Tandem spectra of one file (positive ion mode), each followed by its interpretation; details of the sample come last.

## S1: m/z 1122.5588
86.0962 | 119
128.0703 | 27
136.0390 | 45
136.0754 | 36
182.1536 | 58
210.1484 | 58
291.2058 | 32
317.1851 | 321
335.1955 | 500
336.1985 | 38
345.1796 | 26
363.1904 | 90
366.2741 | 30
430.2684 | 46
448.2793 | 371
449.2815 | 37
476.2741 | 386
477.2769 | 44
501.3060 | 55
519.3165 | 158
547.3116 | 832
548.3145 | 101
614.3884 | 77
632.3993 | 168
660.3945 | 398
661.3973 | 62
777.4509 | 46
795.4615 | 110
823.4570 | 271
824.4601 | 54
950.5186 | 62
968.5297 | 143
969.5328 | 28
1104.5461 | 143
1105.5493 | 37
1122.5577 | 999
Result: Precursor loses H2O to 1104.5461. By mass alone: 86.0962 C5H12N+. No formula scored well. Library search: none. Retention 325 s.

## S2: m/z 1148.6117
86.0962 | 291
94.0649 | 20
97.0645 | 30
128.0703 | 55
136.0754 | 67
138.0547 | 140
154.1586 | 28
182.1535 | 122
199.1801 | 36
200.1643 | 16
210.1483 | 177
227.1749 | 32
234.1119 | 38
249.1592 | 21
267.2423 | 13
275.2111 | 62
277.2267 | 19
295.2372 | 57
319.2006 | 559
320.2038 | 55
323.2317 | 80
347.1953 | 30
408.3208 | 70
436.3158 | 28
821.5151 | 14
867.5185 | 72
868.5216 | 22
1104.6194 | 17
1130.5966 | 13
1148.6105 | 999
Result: By mass alone: 138.0547 C7H8NO2+, 136.0754 C8H10NO+, 128.0703 C6H10NO2+, 97.0645 C6H9O+, 86.0962 C5H12N+. No formula scored well. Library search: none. Retention 330 s.

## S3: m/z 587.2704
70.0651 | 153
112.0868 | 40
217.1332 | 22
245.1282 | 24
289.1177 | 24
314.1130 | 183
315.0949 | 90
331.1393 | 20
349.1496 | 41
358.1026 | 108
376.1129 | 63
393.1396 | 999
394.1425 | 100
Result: By mass alone: 70.0651 C4H8N+. Ranked ion formulas (unconfirmed): C29H39N4O9+ 0.17. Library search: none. Retention 332 s.

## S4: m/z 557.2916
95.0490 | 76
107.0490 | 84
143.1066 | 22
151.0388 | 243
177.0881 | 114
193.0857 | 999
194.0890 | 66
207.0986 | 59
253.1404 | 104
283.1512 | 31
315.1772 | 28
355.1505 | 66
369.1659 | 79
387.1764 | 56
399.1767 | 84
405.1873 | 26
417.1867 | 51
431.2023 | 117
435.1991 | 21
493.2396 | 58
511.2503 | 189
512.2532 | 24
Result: Precursor loses C2H6O to 511.2503. By mass alone: 107.0490 C7H7O+, 95.0490 C6H7O+. No formula scored well. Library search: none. Retention 336 s.

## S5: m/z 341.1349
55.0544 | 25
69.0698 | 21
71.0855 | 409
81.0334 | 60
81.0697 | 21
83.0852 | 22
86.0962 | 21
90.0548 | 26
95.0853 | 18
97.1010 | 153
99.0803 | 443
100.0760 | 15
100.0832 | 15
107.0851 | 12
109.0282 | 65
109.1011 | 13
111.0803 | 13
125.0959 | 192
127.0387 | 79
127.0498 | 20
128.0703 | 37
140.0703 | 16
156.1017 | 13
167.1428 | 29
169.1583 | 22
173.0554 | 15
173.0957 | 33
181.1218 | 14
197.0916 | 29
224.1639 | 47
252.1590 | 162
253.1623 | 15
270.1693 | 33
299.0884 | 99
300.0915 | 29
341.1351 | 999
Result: Precursor loses C3H6 to 299.0884. By mass alone: 128.0703 C6H10NO2+, 127.0387 C6H7O3+, 125.0959 C8H13O+, 109.0282 C6H5O2+, 99.0803 C6H11O+, 97.1010 C7H13+, 81.0334 C5H5O+, 71.0855 C5H11+. No formula scored well. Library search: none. Retention 337 s.

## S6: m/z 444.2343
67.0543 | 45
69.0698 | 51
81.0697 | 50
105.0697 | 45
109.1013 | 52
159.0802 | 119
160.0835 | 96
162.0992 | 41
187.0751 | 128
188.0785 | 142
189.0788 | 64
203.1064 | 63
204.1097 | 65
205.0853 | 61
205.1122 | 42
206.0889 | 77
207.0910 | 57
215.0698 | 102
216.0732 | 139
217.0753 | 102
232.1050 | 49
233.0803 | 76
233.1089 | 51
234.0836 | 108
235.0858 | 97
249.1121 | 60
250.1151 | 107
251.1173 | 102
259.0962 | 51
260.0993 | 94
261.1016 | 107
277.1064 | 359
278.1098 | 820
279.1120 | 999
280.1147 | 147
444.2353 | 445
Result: By mass alone: 109.1013 C8H13+, 81.0697 C6H9+, 69.0698 C5H9+. No formula scored well. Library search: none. Retention 338 s.

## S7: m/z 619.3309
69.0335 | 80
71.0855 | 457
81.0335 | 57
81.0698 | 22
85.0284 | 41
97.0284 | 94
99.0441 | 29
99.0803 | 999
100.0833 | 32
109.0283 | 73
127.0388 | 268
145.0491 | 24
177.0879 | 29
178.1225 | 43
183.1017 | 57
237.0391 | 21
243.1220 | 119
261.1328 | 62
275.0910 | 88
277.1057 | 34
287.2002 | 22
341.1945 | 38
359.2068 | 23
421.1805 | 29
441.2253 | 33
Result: Fragments: 275.0910 C15H15O5+, 243.1220 C12H19O5+, 127.0388 C6H7O3+, 99.0803 C6H11O+, 97.0284 C5H5O2+, 71.0855 C5H11+. Ion formula probably C30H51O13+. Confidence 0.84. Retention 339 s.

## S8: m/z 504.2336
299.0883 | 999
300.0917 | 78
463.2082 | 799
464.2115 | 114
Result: Ranked ion formulas (unconfirmed): C26H38N3O3S2+ 0.31. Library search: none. Retention 340 s.

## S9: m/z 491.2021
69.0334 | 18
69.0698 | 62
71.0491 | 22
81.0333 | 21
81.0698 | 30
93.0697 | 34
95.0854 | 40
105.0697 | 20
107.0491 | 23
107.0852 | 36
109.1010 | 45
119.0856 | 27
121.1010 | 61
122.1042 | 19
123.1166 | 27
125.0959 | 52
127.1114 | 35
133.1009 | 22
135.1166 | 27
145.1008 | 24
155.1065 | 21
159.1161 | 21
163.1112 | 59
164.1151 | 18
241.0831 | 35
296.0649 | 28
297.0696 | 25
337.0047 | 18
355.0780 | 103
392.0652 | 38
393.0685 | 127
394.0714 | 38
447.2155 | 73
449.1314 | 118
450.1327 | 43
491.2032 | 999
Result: By mass alone: 163.1112 C11H15O+, 127.1114 C8H15O+, 125.0959 C8H13O+, 121.1010 C9H13+, 109.1010 C8H13+, 107.0852 C8H11+, 95.0854 C7H11+, 69.0698 C5H9+. No formula scored well. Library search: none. Retention 340 s.

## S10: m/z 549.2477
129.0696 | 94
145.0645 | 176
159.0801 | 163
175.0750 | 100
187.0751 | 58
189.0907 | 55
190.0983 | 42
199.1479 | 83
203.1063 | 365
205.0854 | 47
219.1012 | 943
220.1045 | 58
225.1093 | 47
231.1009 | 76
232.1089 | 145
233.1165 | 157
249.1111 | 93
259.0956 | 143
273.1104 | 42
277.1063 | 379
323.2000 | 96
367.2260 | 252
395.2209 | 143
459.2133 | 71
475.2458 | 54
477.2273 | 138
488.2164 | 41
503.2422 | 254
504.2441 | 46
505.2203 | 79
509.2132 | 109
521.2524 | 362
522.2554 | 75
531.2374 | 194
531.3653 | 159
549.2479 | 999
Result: Precursor loses H2O to 531.2374, CO to 521.2524, CH2O2 to 503.2422. Ranked ion formulas (unconfirmed): C32H37O8+ 0.82. If C32H37O8+: fragment formulas: 521.2524 C31H37O7+, 277.1063 C15H17O5+, 219.1012 C13H15O3+, 203.1063 C13H15O2+. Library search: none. Retention 342 s.

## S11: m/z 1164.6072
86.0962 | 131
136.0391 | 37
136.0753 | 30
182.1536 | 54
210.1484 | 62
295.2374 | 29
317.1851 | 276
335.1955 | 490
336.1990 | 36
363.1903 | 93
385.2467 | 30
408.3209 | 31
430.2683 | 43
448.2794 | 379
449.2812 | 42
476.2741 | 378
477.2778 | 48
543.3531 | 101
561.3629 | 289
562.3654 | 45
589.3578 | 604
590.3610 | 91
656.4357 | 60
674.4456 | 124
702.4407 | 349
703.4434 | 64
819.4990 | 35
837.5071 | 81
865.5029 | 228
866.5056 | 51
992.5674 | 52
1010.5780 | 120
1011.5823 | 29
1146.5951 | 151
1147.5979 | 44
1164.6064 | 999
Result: Precursor loses H2O to 1146.5951. By mass alone: 86.0962 C5H12N+. No formula scored well. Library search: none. Retention 344 s.

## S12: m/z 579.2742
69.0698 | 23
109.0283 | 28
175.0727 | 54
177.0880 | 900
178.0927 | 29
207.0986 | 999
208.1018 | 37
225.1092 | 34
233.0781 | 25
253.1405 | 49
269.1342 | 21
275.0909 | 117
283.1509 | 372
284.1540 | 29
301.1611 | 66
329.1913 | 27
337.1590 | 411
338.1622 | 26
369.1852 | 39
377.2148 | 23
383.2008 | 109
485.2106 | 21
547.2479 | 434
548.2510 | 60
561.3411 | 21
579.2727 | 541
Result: Precursor loses CH4O to 547.2479. No formula scored well. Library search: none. Retention 344 s.

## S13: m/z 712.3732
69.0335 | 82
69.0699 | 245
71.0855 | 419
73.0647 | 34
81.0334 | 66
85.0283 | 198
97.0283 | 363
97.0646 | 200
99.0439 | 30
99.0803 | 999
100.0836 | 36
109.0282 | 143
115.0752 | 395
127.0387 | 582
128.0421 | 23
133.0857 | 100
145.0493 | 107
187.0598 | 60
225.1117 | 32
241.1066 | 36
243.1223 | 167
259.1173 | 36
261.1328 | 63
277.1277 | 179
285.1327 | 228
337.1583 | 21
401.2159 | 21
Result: Main product ions: 127.0387 C6H7O3+, 99.0803 C6H11O+. Ion formula probably C32H58NO16+. Confidence 0.68. Retention 345 s.

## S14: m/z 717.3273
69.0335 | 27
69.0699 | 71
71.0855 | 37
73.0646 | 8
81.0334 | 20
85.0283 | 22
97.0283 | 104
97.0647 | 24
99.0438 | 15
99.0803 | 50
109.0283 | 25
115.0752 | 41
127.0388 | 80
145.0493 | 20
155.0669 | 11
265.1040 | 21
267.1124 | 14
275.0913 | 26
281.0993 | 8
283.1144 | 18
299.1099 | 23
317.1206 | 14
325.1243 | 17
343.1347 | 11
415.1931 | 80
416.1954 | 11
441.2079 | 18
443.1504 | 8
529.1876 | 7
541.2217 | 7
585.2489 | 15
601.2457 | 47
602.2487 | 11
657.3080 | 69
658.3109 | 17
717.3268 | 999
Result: Precursor loses C2H4O2 to 657.3080. By mass alone: 127.0388 C6H7O3+, 115.0752 C6H11O2+, 109.0283 C6H5O2+, 99.0803 C6H11O+, 97.0283 C5H5O2+, 71.0855 C5H11+, 69.0699 C5H9+, 69.0335 C4H5O+. Ranked ion formulas (unconfirmed): C38H53O11S+ 0.14; C32H54NaO16+ 0.08. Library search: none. Retention 347 s.

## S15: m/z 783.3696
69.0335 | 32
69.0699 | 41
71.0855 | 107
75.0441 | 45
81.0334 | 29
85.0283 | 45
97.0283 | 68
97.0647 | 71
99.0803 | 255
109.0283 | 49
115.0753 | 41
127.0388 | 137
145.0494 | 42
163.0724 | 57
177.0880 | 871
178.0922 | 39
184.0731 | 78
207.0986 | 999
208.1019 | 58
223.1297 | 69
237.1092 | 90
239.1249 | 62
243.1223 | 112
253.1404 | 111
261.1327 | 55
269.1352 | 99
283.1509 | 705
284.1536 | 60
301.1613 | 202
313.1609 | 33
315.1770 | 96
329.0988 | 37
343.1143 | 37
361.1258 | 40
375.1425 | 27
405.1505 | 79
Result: By mass alone: 127.0388 C6H7O3+, 99.0803 C6H11O+, 97.0647 C6H9O+, 97.0283 C5H5O2+, 71.0855 C5H11+. No formula scored well. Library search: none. Retention 352 s.

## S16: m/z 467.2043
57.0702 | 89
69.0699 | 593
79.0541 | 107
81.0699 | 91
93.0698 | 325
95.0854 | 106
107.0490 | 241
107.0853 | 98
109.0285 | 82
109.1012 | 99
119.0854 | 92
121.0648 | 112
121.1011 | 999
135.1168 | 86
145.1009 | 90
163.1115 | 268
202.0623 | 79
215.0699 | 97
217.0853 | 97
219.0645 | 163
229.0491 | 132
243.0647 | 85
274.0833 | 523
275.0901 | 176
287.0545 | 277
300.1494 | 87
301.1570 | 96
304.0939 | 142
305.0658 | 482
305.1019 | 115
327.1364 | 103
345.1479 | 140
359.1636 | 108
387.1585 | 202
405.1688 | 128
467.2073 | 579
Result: Main product ions: 305.0658 C15H13O7+, 287.0545 C15H11O6+, 163.1115 C11H15O+, 121.1011 C9H13+, 93.0698 C7H9+, 69.0699 C5H9+. Ion formula probably C27H31O7+. Confidence 0.79. Retention 354 s.

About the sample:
Species: Alternaria
Acquired on: Q Exactive
Study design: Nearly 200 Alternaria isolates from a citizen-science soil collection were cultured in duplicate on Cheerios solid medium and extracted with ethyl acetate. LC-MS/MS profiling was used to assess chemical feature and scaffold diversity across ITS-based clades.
Run details: material: fungal culture extract; time: 3 weeks; method: C18 reverse phase, positive ESI, Q Exactive; extract: ethyl acetate
Title: Chemical and Genetic Fungal Diversity
